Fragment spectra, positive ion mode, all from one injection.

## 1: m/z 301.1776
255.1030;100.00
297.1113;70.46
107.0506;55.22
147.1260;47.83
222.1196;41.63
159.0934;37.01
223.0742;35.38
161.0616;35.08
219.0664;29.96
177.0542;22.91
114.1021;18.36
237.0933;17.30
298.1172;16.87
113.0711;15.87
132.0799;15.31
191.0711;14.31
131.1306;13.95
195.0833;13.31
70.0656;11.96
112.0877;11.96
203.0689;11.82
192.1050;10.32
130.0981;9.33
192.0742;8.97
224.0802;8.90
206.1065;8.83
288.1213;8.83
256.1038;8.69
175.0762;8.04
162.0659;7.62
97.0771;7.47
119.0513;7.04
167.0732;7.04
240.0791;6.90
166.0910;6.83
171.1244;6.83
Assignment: Small ions: 171.1244 C7H15N4O+, 131.1306 C5H15N4+, 113.0711 C5H9N2O+, 107.0506 C7H7O+, 97.0771 C5H9N2+, 70.0656 C4H8N+. No confident formula. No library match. RT = 2.8 min

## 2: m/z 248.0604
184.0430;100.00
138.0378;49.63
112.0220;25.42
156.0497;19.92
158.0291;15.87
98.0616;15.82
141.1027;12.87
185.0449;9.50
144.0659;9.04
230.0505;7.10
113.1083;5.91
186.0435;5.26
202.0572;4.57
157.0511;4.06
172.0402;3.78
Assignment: Ion formula probably C9H14NO5S+. Likely class: Carboxylic acids and derivatives. RT = 0.6 min.
Fragment ions: 98.0616 C5H8NO+; 112.0220 C5H6NS+; 138.0378 C7H8NS+; 144.0659 C6H10NO3+; 156.0497 C7H10NOS+; 184.0430 C8H10NO2S+; 230.0505 C9H12NO4S+

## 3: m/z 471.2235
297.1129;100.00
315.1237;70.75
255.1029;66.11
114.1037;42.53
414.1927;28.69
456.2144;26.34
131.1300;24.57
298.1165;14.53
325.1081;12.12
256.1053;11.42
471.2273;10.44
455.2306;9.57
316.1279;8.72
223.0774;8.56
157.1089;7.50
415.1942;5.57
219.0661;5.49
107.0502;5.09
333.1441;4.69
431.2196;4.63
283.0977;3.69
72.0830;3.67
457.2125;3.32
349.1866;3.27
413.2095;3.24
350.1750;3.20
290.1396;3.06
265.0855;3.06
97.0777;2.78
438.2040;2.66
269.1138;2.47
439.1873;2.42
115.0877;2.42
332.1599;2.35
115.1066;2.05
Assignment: Small ions: 157.1089 C6H13N4O+, 131.1300 C5H15N4+, 107.0502 C7H7O+. No confident formula. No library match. RT = 3.3 min

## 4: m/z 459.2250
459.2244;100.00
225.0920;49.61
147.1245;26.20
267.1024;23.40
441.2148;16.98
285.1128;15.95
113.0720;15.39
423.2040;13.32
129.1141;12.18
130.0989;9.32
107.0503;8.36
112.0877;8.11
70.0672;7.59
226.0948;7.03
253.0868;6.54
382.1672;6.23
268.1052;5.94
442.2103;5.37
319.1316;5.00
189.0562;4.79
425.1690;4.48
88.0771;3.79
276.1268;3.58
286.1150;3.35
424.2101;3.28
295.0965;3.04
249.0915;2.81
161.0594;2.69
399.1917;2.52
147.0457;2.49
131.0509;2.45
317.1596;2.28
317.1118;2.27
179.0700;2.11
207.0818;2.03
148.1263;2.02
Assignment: Ion C23H31N4O6+, likely [M+H]+ of C23H30N4O6; structure open. RT = 3.2 min.
Fragment ions: 88.0771 C4H10NO+; 107.0503 C7H7O+; 112.0877 C5H10N3+; 113.0720 C5H9N2O+; 129.1141 C5H13N4+; 130.0989 C5H12N3O+; 131.0509 C9H7O+; 147.0457 C9H7O2+; 147.1245 C5H15N4O+; 189.0562 C11H9O3+; 207.0818 C15H11O+; 225.0920 C15H13O2+; 249.0915 C17H13O2+; 253.0868 C16H13O3+; 267.1024 C17H15O3+; 285.1128 C17H17O4+; 319.1316 C16H19N2O5+; 382.1672 C22H24NO5+; 399.1917 C22H27N2O5+; 423.2040 C23H27N4O4+; 441.2148 C23H29N4O5+; 459.2244 precursor

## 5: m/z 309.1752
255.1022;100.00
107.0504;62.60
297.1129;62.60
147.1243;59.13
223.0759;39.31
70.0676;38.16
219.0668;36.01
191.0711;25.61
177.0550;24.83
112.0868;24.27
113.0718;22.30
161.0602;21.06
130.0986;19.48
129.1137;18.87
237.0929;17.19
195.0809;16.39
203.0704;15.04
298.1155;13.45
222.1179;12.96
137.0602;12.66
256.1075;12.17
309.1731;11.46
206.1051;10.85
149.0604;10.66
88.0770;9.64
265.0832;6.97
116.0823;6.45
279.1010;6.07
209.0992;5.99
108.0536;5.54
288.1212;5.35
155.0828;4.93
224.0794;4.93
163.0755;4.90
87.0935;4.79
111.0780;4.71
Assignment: Reads as metal adduct ion. RT = 2.7 min

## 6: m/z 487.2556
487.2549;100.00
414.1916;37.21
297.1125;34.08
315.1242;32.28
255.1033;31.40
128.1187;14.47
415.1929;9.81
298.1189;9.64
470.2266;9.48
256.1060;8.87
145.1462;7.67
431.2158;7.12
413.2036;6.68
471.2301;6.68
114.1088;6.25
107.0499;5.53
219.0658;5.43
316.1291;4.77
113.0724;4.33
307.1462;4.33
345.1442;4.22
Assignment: Small ions: 145.1462 C6H17N4+, 113.0724 C5H9N2O+. Tentative formulas, best first: C25H35N4O6+, score 0.36. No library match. RT = 3.4 min

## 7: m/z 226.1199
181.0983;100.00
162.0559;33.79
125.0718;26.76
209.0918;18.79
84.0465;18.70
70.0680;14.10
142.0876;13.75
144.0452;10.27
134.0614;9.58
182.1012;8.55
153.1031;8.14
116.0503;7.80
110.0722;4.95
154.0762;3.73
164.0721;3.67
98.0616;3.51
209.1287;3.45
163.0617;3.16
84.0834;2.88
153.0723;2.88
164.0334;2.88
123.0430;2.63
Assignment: Ion C10H16N3O3+, likely [M+H]+ of C10H15N3O3; structure open. Likely class: Carboxylic acids and derivatives. RT = 0.5 min.
Structure candidates, most likely first: NC(=O)CCC1NC(=O)C2CCCN2C1=O as [M+H]+ (in silico) 0.17; NC(=O)C1CCC(=O)N2CCCC2C(=O)N1 as [M+H]+ 0.06; 1,7-diazatricyclo[7.3.0.03,7]dodecane-2,6,8-trione, O=C1C2CCC(=O)N2C(=O)C2CCCN12 as [M+NH4]+ 0.03; something else 0.74
Fragment ions: 110.0722 C5H8N3+; 116.0503 C8H6N+; 125.0718 C6H9N2O+; 134.0614 C8H8NO+; 142.0876 C7H12NO2+; 144.0452 C9H6NO+; 153.1031 C8H13N2O+; 162.0559 C9H8NO2+; 181.0983 C9H13N2O2+; 209.0918 C10H13N2O3+

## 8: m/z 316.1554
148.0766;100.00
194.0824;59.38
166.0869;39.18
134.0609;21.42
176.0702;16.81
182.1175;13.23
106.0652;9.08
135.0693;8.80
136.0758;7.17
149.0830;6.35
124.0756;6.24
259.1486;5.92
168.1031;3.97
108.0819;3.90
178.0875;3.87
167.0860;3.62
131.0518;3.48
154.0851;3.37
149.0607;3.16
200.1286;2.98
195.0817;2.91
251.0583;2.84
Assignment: Ion formula probably C18H22NO4+. RT = 3.9 min.
Fragment ions: 106.0652 C7H8N+; 124.0756 C7H10NO+; 134.0609 C8H8NO+; 136.0758 C8H10NO+; 148.0766 C9H10NO+; 166.0869 C9H12NO2+; 182.1175 C10H16NO2+; 194.0824 C10H12NO3+

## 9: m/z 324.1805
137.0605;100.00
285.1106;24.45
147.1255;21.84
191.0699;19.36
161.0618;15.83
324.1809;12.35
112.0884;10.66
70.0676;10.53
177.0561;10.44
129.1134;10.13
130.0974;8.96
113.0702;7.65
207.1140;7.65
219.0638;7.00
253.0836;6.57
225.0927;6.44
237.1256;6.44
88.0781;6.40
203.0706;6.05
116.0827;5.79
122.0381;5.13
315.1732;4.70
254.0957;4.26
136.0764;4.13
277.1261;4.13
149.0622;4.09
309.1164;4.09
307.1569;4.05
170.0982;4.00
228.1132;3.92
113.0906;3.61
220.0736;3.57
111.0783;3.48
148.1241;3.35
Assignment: Small ions: 147.1255 C5H15N4O+, 130.0974 C5H12N3O+, 129.1134 C5H13N4+. No confident formula. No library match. RT = 2.8 min

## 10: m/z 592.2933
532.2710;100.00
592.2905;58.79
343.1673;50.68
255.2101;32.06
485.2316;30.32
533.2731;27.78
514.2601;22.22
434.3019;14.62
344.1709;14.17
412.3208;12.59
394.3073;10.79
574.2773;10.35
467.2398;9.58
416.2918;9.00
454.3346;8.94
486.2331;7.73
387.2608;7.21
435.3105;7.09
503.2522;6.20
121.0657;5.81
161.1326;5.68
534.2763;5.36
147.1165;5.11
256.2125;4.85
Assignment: Ion C29H47NNaO8S+, likely [M+Na]+ of C29H47NO8S; structure open. This ion alone may not settle the call. RT = 4.5 min.
Fragment ions: 121.0657 C8H9O+; 147.1165 C11H15+; 161.1326 C12H17+; 454.3346 C27H45NNaO3+; 532.2710 C27H43NNaO6S+; 592.2905 precursor

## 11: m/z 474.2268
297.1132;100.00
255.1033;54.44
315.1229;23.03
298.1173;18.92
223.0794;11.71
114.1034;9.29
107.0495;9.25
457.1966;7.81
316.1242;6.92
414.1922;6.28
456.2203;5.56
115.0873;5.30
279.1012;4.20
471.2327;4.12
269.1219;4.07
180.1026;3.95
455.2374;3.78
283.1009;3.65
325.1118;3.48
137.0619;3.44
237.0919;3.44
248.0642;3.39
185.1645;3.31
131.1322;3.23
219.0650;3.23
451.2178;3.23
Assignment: Ion formula probably C24H32N3O7+. RT = 3.6 min.
Fragment ions: 107.0495 C7H7O+; 114.1034 C5H12N3+; 115.0873 C5H11N2O+; 255.1033 C16H15O3+; 297.1132 C18H17O4+; 414.1922 C23H28NO6+; 457.1966 C24H29N2O7+

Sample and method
Organism: Homo sapiens
MS platform: impact
Material: feces
Clinical group: ulcerative colitis
Treatment: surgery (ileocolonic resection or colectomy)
Title: SEED Grants - IBD Fecal
Repository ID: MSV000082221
